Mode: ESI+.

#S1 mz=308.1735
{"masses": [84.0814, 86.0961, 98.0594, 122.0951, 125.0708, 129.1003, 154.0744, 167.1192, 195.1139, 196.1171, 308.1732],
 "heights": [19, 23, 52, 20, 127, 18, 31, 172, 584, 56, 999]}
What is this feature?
C14H22N5O3+; most likely C14H21N5O3 as [M+H]+. No structure assigned. RT = 0.6 min.
Annotated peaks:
- m/z 98.0594 C5H8NO+
- m/z 125.0708 C6H9N2O+
- m/z 167.1192 C9H15N2O+
- m/z 195.1139 C10H15N2O2+
- m/z 308.1732 C14H22N5O3+ precursor

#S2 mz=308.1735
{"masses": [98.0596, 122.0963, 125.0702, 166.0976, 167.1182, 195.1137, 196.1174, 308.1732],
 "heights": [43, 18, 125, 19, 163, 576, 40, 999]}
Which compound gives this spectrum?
C14H22N5O3+; most likely C14H21N5O3 as [M+H]+. No structure assigned. RT = 0.6 min.
Annotated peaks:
- m/z 98.0596 C5H8NO+
- m/z 125.0702 C6H9N2O+
- m/z 167.1182 C9H15N2O+
- m/z 195.1137 C10H15N2O2+
- m/z 308.1732 C14H22N5O3+ precursor

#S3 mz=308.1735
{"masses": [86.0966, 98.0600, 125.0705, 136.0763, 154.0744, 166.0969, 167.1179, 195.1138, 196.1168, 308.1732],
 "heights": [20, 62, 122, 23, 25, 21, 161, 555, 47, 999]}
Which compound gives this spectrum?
C14H22N5O3+; most likely C14H21N5O3 as [M+H]+. No structure assigned. RT = 0.6 min.
Annotated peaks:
- m/z 98.0600 C5H8NO+
- m/z 125.0705 C6H9N2O+
- m/z 136.0763 C8H10NO+
- m/z 167.1179 C9H15N2O+
- m/z 195.1138 C10H15N2O2+
- m/z 308.1732 C14H22N5O3+ precursor

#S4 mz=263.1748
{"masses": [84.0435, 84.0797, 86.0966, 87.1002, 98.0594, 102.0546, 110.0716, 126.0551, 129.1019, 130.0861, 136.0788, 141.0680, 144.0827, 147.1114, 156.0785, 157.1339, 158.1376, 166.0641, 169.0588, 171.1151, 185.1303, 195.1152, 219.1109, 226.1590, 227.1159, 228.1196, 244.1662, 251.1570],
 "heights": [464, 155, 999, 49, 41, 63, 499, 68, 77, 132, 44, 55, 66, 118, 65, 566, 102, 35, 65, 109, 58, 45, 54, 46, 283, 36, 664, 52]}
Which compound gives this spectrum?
Fragments with one fitting formula: 147.1114 C6H15N2O2+, 102.0546 C4H8NO2+, 86.0966 C5H12N+, 84.0797 C5H10N+. Formula: undetermined. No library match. RT = 0.7 min

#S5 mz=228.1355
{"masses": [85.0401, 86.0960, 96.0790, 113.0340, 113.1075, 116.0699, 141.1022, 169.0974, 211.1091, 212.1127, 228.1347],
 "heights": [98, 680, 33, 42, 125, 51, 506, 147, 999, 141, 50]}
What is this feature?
C10H18N3O3+; most likely C10H17N3O3 as [M+H]+. No structure assigned. Likely class: Carboxylic acids and derivatives. RT = 0.7 min.
Annotated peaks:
- m/z 85.0401 C3H5N2O+
- m/z 86.0960 C5H12N+
- m/z 113.0340 C4H5N2O2+
- m/z 113.1075 C6H13N2+
- m/z 116.0699 C5H10NO2+
- m/z 141.1022 C7H13N2O+
- m/z 169.0974 C8H13N2O2+
- m/z 211.1091 C10H15N2O3+
- m/z 228.1347 C10H18N3O3+ precursor
Structure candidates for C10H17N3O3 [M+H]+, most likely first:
- Cordycedipeptide A, CCC(C)C1NC(=O)C(CC(N)=O)NC1=O 39%
- CC(C)CC1NC(=O)C(CC(N)=O)NC1=O 20%
- other 41%

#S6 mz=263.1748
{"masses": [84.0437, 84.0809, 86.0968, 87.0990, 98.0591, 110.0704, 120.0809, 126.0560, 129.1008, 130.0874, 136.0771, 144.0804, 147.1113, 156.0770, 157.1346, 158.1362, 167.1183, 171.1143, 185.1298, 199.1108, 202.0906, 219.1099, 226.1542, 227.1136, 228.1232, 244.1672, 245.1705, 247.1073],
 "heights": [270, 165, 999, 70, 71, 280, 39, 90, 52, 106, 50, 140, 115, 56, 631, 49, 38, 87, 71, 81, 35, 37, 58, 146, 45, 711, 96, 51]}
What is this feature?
Fragments with one fitting formula: 147.1113 C6H15N2O2+, 86.0968 C5H12N+, 84.0809 C5H10N+. Formula: undetermined. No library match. RT = 0.7 min

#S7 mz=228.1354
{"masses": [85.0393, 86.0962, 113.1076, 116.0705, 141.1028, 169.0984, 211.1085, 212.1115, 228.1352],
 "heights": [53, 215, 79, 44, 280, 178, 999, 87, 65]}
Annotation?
C10H18N3O3+; most likely C10H17N3O3 as [M+H]+. No structure assigned. Likely class: Carboxylic acids and derivatives. RT = 0.7 min.
Annotated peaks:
- m/z 85.0393 C3H5N2O+
- m/z 86.0962 C5H12N+
- m/z 113.1076 C6H13N2+
- m/z 116.0705 C5H10NO2+
- m/z 141.1028 C7H13N2O+
- m/z 169.0984 C8H13N2O2+
- m/z 211.1085 C10H15N2O3+
- m/z 228.1352 C10H18N3O3+ precursor
Structure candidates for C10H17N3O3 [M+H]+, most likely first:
- Cordycedipeptide A, CCC(C)C1NC(=O)C(CC(N)=O)NC1=O 39%
- CC(C)CC1NC(=O)C(CC(N)=O)NC1=O 20%
- other 41%

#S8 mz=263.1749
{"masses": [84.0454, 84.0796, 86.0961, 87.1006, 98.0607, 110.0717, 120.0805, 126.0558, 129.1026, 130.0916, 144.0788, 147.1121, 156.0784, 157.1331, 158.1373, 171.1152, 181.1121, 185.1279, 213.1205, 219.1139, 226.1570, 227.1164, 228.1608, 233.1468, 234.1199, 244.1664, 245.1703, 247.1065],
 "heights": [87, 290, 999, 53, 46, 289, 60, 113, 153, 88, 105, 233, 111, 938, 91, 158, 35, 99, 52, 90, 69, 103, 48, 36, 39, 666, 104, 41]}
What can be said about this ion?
Ion formula probably C15H23N2O2+. A better scan would help confirm this. RT = 0.7 min.
Annotated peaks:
- m/z 84.0454 C4H6NO+
- m/z 84.0796 C5H10N+
- m/z 86.0961 C5H12N+
- m/z 98.0607 C5H8NO+
- m/z 120.0805 C8H10N+
- m/z 126.0558 C6H8NO2+
- m/z 129.1026 C6H13N2O+
- m/z 147.1121 C6H15N2O2+
- m/z 157.1331 C8H17N2O+
- m/z 171.1152 C13H15+
- m/z 185.1279 C9H17N2O2+
- m/z 219.1139 C12H15N2O2+

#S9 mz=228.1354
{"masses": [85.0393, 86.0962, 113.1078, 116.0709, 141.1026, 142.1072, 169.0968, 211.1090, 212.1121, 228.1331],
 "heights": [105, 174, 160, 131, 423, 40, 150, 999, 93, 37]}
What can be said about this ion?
C10H18N3O3+; most likely C10H17N3O3 as [M+H]+. No structure assigned. Likely class: Carboxylic acids and derivatives. RT = 0.7 min.
Annotated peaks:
- m/z 85.0393 C3H5N2O+
- m/z 86.0962 C5H12N+
- m/z 113.1078 C6H13N2+
- m/z 116.0709 C5H10NO2+
- m/z 141.1026 C7H13N2O+
- m/z 169.0968 C8H13N2O2+
- m/z 211.1090 C10H15N2O3+
- m/z 228.1331 C10H18N3O3+ precursor
Structure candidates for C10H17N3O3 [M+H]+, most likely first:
- Cordycedipeptide A, CCC(C)C1NC(=O)C(CC(N)=O)NC1=O 39%
- CC(C)CC1NC(=O)C(CC(N)=O)NC1=O 20%
- other 41%

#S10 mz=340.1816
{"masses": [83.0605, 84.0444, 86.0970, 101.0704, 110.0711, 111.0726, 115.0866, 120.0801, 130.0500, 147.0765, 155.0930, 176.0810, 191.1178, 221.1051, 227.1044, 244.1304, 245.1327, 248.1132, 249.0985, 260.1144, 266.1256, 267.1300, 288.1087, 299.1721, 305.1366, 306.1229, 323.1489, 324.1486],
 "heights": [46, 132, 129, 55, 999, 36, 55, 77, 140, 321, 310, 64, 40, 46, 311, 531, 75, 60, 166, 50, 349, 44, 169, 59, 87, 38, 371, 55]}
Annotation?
Fragments with one fitting formula: 115.0866 C5H11N2O+, 101.0704 C4H9N2O+, 86.0970 C5H12N+. Formula: undetermined. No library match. RT = 0.8 min

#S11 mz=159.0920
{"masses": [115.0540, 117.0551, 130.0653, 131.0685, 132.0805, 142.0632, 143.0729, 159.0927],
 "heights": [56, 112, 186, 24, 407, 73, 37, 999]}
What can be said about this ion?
C10H11N2+; most likely C10H10N2 as [M+H]+. No structure assigned. RT = 0.9 min.
Annotated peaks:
- m/z 115.0540 C9H7+
- m/z 130.0653 C9H8N+
- m/z 132.0805 C9H10N+
- m/z 159.0927 C10H11N2+ precursor
Structure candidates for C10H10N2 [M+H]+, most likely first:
- 1,2,3,4-tetrahydropyrrolo[2,3-b]indole, c1ccc2c3c([nH]c2c1)NCC3 15%
- other 85%

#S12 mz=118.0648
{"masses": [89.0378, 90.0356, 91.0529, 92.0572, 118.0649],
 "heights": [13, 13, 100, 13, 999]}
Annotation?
Composition C8H8N+; not identified further. A better scan would help confirm this. RT = 0.9 min.
Annotated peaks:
- m/z 89.0378 C7H5+
- m/z 91.0529 C7H7+
- m/z 118.0649 C8H8N+ precursor

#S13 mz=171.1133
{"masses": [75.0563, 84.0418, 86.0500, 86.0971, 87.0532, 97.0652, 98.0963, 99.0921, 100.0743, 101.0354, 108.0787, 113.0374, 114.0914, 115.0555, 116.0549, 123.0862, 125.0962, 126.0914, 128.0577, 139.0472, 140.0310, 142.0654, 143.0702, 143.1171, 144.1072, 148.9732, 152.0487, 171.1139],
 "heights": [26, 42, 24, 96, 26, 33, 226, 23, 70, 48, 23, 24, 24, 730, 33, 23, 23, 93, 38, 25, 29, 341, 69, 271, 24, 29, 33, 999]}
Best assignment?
C8H15N2O2+; most likely C8H14N2O2 as [M+H]+. No structure assigned. RT = 0.9 min

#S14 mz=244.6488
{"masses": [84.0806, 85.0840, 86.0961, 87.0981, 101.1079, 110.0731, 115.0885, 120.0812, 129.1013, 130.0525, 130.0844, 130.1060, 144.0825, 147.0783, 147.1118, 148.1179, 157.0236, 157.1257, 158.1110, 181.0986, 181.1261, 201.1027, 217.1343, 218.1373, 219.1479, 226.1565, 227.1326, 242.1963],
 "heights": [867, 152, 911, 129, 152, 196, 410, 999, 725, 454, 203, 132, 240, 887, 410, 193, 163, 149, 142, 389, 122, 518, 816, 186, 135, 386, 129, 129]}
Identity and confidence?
Formula: undetermined. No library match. RT = 0.9 min

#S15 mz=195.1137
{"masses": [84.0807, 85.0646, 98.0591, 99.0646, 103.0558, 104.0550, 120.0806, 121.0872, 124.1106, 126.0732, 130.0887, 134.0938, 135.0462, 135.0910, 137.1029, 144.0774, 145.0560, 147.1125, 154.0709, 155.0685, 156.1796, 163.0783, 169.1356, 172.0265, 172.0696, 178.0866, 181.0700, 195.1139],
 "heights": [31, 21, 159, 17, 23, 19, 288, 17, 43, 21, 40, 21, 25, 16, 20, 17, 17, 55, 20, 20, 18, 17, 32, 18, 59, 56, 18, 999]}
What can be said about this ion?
Ion formula probably C10H15N2O2+. RT = 0.9 min.
Annotated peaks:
- m/z 84.0807 C5H10N+
- m/z 85.0646 C5H9O+
- m/z 98.0591 C5H8NO+
- m/z 103.0558 C8H7+
- m/z 120.0806 C8H10N+
- m/z 124.1106 C8H14N+
- m/z 135.0910 C8H11N2+
- m/z 178.0866 C10H12NO2+
- m/z 195.1139 C10H15N2O2+ precursor

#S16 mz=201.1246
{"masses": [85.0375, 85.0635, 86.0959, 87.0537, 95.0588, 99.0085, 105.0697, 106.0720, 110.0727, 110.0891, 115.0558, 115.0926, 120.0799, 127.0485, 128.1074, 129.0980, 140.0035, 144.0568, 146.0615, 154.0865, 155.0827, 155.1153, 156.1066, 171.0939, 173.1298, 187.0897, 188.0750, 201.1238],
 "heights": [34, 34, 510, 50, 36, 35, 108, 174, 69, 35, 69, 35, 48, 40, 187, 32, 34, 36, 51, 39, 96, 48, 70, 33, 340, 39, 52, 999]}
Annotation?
Ion formula probably C9H17N2O3+. Likely class: Carboxylic acids and derivatives. RT = 1.0 min.
Annotated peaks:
- m/z 85.0635 C5H9O+
- m/z 86.0959 C5H12N+
- m/z 87.0537 C3H7N2O+
- m/z 95.0588 C5H7N2+
- m/z 99.0085 C4H3O3+
- m/z 105.0697 C8H9+
- m/z 120.0799 C8H10N+
- m/z 128.1074 C7H14NO+
- m/z 154.0865 C8H12NO2+
- m/z 155.0827 C7H11N2O2+
- m/z 173.1298 C8H17N2O2+
- m/z 201.1238 C9H17N2O3+ precursor
Structure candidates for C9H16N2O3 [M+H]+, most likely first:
- CC(C)CC1N=C(O)C(CO)N=C1O 6%
- Cyclo-(Ile-Ser), CCC(C)C1NC(=O)C(CO)NC1=O 5%
- other 89%

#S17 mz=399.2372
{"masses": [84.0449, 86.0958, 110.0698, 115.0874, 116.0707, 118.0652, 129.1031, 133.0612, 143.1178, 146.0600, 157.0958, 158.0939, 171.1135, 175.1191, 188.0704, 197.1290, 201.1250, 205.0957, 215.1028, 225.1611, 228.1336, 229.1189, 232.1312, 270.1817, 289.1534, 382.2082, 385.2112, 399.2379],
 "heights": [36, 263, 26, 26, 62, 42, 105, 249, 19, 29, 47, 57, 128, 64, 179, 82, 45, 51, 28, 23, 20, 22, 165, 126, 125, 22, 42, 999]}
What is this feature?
Ion formula probably C17H31N6O5+. RT = 1.0 min.
Annotated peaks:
- m/z 84.0449 C4H6NO+
- m/z 86.0958 C5H12N+
- m/z 110.0698 C5H8N3+
- m/z 115.0874 C5H11N2O+
- m/z 116.0707 C5H10NO2+
- m/z 118.0652 C8H8N+
- m/z 129.1031 C6H13N2O+
- m/z 133.0612 C4H9N2O3+
- m/z 143.1178 C7H15N2O+
- m/z 146.0600 C9H8NO+
- m/z 171.1135 C8H15N2O2+
- m/z 175.1191 C6H15N4O2+
- m/z 188.0704 C11H10NO2+
- m/z 197.1290 C10H17N2O2+
- m/z 201.1250 C9H17N2O3+
- m/z 225.1611 C12H21N2O2+
- m/z 228.1336 C10H18N3O3+
- m/z 229.1189 C10H17N2O4+
- m/z 270.1817 C13H24N3O3+
- m/z 382.2082 C17H28N5O5+
- m/z 399.2379 C17H31N6O5+ precursor

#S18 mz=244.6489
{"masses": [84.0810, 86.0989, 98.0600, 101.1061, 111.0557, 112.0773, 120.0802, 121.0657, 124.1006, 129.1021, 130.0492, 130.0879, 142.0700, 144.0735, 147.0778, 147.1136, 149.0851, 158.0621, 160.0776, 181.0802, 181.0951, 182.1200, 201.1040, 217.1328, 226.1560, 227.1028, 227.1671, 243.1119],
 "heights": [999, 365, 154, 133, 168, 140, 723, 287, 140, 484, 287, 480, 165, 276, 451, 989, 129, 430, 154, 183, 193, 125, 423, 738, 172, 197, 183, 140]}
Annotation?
Formula: undetermined. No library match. RT = 1.0 min

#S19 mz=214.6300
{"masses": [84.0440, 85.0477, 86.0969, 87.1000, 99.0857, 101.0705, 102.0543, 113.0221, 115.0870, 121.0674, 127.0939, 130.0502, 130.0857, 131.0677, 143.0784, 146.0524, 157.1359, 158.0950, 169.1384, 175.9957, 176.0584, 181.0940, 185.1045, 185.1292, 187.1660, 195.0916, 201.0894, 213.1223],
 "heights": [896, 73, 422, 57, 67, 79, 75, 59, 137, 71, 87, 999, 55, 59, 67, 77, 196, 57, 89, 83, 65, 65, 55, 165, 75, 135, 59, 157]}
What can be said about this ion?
Formula: undetermined. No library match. RT = 1.0 min

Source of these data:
Organism listed for the study: Escherichia coli
Acquired on: maXis 4G
Preparation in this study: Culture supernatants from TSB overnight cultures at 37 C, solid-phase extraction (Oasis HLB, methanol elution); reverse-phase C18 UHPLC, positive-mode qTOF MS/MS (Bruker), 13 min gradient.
Medium: tryptic soy broth
Material: culture supernatant
Extract: solid-phase extraction, methanol eluate
Project: AMG Bloom Attack
Accession: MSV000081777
